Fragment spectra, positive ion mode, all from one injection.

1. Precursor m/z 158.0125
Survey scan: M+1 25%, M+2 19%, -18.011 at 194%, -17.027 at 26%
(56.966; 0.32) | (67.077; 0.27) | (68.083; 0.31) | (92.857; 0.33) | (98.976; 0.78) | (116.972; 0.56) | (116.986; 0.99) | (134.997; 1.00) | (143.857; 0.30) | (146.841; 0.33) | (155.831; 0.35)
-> Likely inorganic or metal-containing ion. Estimated probability 0.80. Observed at 2.1 min.

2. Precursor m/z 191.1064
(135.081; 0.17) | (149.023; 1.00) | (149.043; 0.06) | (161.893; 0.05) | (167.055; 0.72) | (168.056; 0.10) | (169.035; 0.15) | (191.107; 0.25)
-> Ion formula probably C12H15O2+. Possibly formed in the source. Some main peaks are unassigned, so the spectrum may be mixed. The spectrum may be mixed. Observed at 2.1 min.

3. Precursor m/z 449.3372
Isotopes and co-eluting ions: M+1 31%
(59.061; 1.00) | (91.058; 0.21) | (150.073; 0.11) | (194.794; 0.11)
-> Ion formula probably C26H45N2O4+. Estimated probability 0.51. Observed at 2.1 min.
Peaks: 59.061 C2H7N2+

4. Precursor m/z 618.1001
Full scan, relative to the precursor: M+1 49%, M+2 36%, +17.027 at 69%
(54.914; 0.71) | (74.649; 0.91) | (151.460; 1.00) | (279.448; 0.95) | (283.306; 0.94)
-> Likely inorganic or metal-containing ion. This scan alone may not settle the call. Estimated probability 0.78. Observed at 2.3 min.

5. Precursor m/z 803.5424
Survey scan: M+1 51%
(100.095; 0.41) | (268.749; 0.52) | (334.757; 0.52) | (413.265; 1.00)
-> Ion formula probably C48H76NaO8+. Another ion of the same compound would help confirm this. Some main peaks are unassigned, so the spectrum may be mixed. Observed at 2.6 min.

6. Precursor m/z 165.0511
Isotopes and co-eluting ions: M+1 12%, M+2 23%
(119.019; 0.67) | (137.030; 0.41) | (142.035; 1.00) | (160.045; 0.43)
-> Probably not a sample metabolite as such: magnesium adduct ion, MgC6H9N2O2+. Estimated probability 0.76. Observed at 3.1 min.

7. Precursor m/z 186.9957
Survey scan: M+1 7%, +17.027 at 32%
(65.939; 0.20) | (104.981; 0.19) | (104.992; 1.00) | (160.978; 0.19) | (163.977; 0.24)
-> Likely inorganic or metal-containing ion. Estimated probability 0.65. Observed at 3.7 min.

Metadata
Organism: Homo sapiens
MS platform: Thermo Scientific Q Exactive Orbitrap
Study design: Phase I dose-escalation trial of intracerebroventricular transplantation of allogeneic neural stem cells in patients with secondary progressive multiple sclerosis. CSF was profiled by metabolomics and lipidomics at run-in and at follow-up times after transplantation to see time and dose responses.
Material: cerebrospinal fluid
Treatment: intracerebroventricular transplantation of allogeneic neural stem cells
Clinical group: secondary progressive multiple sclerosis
Time: run-in end (before transplantation)
Method: lipidomics positive mode
Project: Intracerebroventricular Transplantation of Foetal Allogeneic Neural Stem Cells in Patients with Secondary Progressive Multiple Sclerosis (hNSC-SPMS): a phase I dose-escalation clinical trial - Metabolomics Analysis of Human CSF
